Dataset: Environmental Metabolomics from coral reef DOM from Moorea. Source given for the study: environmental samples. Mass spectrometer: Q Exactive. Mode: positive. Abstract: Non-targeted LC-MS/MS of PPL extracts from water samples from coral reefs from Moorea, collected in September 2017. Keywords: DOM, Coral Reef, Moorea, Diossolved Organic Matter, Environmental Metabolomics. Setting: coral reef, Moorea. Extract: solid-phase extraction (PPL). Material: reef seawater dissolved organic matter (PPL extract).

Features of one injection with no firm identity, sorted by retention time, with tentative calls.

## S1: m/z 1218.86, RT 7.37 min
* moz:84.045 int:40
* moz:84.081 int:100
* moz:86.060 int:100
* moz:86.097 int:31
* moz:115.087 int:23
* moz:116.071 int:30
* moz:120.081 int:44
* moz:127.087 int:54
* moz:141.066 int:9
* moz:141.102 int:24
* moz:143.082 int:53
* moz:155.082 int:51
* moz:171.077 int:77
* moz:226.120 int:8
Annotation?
Small ions: 171.077 C7H11N2O3+, 155.082 C7H11N2O2+, 143.082 C6H11N2O2+, 141.102 C7H13N2O+, 141.066 C6H9N2O2+, 127.087 C6H11N2O+, 120.081 C8H10N+, 116.071 C5H10NO2+, 115.087 C5H11N2O+, 86.097 C5H12N+, 86.060 C4H8NO+, 84.081 C5H10N+, 84.045 C4H6NO+. Possible markers: 120.081 (phenylalanine immonium), 86.097 (leucine or isoleucine immonium), 84.081 (lysine or pipecolate immonium).

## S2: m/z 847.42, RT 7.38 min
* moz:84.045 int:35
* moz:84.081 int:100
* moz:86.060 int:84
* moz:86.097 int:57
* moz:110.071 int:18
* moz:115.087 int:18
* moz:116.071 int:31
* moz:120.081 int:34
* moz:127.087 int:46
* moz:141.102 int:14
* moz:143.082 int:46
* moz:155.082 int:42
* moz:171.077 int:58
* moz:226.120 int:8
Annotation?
Small ions: 171.077 C7H11N2O3+, 155.082 C7H11N2O2+, 143.082 C6H11N2O2+, 141.102 C7H13N2O+, 127.087 C6H11N2O+, 120.081 C8H10N+, 116.071 C5H10NO2+, 115.087 C5H11N2O+, 110.071 C5H8N3+, 86.097 C5H12N+, 86.060 C4H8NO+, 84.081 C5H10N+, 84.045 C4H6NO+. Possible markers: 120.081 (phenylalanine immonium), 110.071 (histidine immonium), 86.097 (leucine or isoleucine immonium).

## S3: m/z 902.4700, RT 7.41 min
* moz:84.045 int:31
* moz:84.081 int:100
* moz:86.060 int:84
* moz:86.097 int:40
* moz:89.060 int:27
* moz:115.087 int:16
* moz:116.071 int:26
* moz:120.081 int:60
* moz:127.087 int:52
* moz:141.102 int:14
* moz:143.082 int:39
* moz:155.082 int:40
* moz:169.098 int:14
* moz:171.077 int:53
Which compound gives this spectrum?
Small ions: 171.077 C7H11N2O3+, 169.098 C8H13N2O2+, 155.082 C7H11N2O2+, 143.082 C6H11N2O2+, 141.102 C7H13N2O+, 127.087 C6H11N2O+, 120.081 C8H10N+, 116.071 C5H10NO2+, 115.087 C5H11N2O+, 89.060 C4H9O2+, 86.097 C5H12N+, 86.060 C4H8NO+, 84.081 C5H10N+, 84.045 C4H6NO+. Possible markers: 120.081 (phenylalanine immonium), 89.060 (polyethylene glycol unit), 86.097 (leucine or isoleucine immonium).

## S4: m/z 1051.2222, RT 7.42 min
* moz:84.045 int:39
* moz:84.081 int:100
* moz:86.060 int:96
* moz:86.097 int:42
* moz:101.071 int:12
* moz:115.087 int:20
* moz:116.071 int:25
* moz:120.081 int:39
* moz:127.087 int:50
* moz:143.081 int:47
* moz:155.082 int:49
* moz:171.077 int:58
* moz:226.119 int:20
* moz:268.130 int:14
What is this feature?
Small ions: 171.077 C7H11N2O3+, 155.082 C7H11N2O2+, 143.081 C6H11N2O2+, 127.087 C6H11N2O+, 120.081 C8H10N+, 116.071 C5H10NO2+, 115.087 C5H11N2O+, 101.071 C4H9N2O+, 86.097 C5H12N+, 86.060 C4H8NO+, 84.081 C5H10N+, 84.045 C4H6NO+. Possible markers: 120.081 (phenylalanine immonium), 86.097 (leucine or isoleucine immonium), 84.081 (lysine or pipecolate immonium).

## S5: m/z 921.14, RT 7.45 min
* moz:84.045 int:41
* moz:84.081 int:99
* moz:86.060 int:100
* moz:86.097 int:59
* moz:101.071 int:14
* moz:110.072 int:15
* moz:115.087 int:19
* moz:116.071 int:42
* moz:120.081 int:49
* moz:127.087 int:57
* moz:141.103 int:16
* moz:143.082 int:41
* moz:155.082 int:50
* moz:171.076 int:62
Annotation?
Small ions: 171.076 C7H11N2O3+, 155.082 C7H11N2O2+, 143.082 C6H11N2O2+, 141.103 C7H13N2O+, 127.087 C6H11N2O+, 120.081 C8H10N+, 116.071 C5H10NO2+, 115.087 C5H11N2O+, 101.071 C4H9N2O+, 86.097 C5H12N+, 86.060 C4H8NO+, 84.081 C5H10N+, 84.045 C4H6NO+. Possible markers: 120.081 (phenylalanine immonium), 86.097 (leucine or isoleucine immonium), 84.081 (lysine or pipecolate immonium).

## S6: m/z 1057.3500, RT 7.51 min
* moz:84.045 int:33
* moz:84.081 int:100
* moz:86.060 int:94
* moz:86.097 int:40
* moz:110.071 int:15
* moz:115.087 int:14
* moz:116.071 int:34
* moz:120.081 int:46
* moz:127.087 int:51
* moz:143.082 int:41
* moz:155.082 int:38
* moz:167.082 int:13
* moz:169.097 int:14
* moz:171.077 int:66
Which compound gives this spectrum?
Small ions: 171.077 C7H11N2O3+, 167.082 C8H11N2O2+, 155.082 C7H11N2O2+, 143.082 C6H11N2O2+, 127.087 C6H11N2O+, 120.081 C8H10N+, 116.071 C5H10NO2+, 115.087 C5H11N2O+, 110.071 C5H8N3+, 86.097 C5H12N+, 86.060 C4H8NO+, 84.081 C5H10N+, 84.045 C4H6NO+. Possible markers: 120.081 (phenylalanine immonium), 86.097 (leucine or isoleucine immonium), 84.081 (lysine or pipecolate immonium).

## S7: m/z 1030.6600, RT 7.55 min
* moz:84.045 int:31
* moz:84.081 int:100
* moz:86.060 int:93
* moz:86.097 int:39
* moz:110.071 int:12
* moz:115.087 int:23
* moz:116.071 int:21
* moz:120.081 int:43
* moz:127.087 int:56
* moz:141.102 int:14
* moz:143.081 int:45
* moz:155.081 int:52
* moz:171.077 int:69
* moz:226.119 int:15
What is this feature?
Small ions: 171.077 C7H11N2O3+, 143.081 C6H11N2O2+, 141.102 C7H13N2O+, 127.087 C6H11N2O+, 120.081 C8H10N+, 116.071 C5H10NO2+, 115.087 C5H11N2O+, 110.071 C5H8N3+, 86.097 C5H12N+, 86.060 C4H8NO+, 84.081 C5H10N+, 84.045 C4H6NO+. Possible markers: 120.081 (phenylalanine immonium), 86.097 (leucine or isoleucine immonium), 84.081 (lysine or pipecolate immonium).

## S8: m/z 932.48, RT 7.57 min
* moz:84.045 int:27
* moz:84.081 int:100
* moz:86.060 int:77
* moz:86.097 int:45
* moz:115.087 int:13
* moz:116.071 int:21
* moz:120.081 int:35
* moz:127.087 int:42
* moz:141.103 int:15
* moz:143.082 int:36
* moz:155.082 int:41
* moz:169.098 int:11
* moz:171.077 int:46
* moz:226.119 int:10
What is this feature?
Small ions: 171.077 C7H11N2O3+, 169.098 C8H13N2O2+, 155.082 C7H11N2O2+, 143.082 C6H11N2O2+, 141.103 C7H13N2O+, 127.087 C6H11N2O+, 120.081 C8H10N+, 116.071 C5H10NO2+, 115.087 C5H11N2O+, 86.097 C5H12N+, 86.060 C4H8NO+, 84.081 C5H10N+, 84.045 C4H6NO+. Possible markers: 120.081 (phenylalanine immonium), 86.097 (leucine or isoleucine immonium), 84.081 (lysine or pipecolate immonium).

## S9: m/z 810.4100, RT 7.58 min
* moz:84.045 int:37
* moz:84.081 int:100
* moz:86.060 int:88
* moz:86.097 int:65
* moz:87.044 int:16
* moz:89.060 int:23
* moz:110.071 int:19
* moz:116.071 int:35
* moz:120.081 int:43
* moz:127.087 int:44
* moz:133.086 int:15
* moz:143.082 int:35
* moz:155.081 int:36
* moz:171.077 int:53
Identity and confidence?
Small ions: 171.077 C7H11N2O3+, 143.082 C6H11N2O2+, 133.086 C6H13O3+, 127.087 C6H11N2O+, 120.081 C8H10N+, 116.071 C5H10NO2+, 110.071 C5H8N3+, 89.060 C4H9O2+, 87.044 C4H7O2+, 86.097 C5H12N+, 86.060 C4H8NO+, 84.081 C5H10N+, 84.045 C4H6NO+. Possible markers: 120.081 (phenylalanine immonium), 110.071 (histidine immonium), 89.060 (polyethylene glycol unit).

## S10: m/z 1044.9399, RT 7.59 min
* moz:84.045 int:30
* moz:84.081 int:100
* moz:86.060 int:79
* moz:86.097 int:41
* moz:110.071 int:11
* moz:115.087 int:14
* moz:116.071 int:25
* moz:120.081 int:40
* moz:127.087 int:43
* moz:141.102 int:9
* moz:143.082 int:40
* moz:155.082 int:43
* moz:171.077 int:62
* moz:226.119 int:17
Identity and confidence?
Small ions: 171.077 C7H11N2O3+, 155.082 C7H11N2O2+, 143.082 C6H11N2O2+, 141.102 C7H13N2O+, 127.087 C6H11N2O+, 120.081 C8H10N+, 116.071 C5H10NO2+, 115.087 C5H11N2O+, 110.071 C5H8N3+, 86.097 C5H12N+, 86.060 C4H8NO+, 84.081 C5H10N+, 84.045 C4H6NO+. Possible markers: 120.081 (phenylalanine immonium), 86.097 (leucine or isoleucine immonium), 84.081 (lysine or pipecolate immonium).

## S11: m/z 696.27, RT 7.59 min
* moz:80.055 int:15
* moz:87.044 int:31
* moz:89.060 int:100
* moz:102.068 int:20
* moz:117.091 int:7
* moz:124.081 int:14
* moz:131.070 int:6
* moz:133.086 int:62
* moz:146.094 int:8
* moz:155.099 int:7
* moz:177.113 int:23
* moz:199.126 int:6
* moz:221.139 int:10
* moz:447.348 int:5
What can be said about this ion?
Small ions: 133.086 C6H13O3+, 131.070 C6H11O3+, 117.091 C6H13O2+, 89.060 C4H9O2+, 87.044 C4H7O2+. Possible markers: 133.086 (polyethylene glycol unit), 89.060 (polyethylene glycol unit).

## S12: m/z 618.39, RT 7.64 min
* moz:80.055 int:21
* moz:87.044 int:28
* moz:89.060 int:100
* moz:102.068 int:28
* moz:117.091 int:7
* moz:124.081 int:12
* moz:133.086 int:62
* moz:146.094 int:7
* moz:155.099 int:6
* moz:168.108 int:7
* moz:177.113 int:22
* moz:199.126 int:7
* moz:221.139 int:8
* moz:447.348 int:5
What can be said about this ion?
Small ions: 133.086 C6H13O3+, 117.091 C6H13O2+, 89.060 C4H9O2+, 87.044 C4H7O2+. Possible markers: 133.086 (polyethylene glycol unit), 89.060 (polyethylene glycol unit).

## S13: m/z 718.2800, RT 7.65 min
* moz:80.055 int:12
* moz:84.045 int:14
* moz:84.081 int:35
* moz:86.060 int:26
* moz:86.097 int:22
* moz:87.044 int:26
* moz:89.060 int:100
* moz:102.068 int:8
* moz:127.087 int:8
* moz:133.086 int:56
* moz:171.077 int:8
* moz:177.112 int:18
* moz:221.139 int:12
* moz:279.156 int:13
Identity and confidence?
Small ions: 171.077 C7H11N2O3+, 133.086 C6H13O3+, 127.087 C6H11N2O+, 89.060 C4H9O2+, 87.044 C4H7O2+, 86.097 C5H12N+, 86.060 C4H8NO+, 84.081 C5H10N+, 84.045 C4H6NO+. Possible markers: 133.086 (polyethylene glycol unit), 89.060 (polyethylene glycol unit), 86.097 (leucine or isoleucine immonium).

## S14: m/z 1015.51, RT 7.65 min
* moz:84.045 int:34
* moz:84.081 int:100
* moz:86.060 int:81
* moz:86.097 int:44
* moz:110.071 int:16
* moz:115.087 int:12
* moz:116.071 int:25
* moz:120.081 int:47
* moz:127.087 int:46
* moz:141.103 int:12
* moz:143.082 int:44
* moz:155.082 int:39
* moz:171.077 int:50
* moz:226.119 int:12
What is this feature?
Small ions: 171.077 C7H11N2O3+, 155.082 C7H11N2O2+, 143.082 C6H11N2O2+, 141.103 C7H13N2O+, 127.087 C6H11N2O+, 120.081 C8H10N+, 116.071 C5H10NO2+, 115.087 C5H11N2O+, 110.071 C5H8N3+, 86.097 C5H12N+, 86.060 C4H8NO+, 84.081 C5H10N+, 84.045 C4H6NO+. Possible markers: 120.081 (phenylalanine immonium), 110.071 (histidine immonium), 86.097 (leucine or isoleucine immonium).

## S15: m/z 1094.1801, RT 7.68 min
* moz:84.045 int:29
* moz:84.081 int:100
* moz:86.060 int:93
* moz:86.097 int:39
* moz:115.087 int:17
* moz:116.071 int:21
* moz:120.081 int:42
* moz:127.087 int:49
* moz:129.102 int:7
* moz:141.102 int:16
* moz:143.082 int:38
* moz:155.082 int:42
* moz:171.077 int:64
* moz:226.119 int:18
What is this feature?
Small ions: 171.077 C7H11N2O3+, 155.082 C7H11N2O2+, 143.082 C6H11N2O2+, 141.102 C7H13N2O+, 127.087 C6H11N2O+, 120.081 C8H10N+, 116.071 C5H10NO2+, 115.087 C5H11N2O+, 86.097 C5H12N+, 86.060 C4H8NO+, 84.081 C5H10N+, 84.045 C4H6NO+. Possible markers: 120.081 (phenylalanine immonium), 86.097 (leucine or isoleucine immonium), 84.081 (lysine or pipecolate immonium).
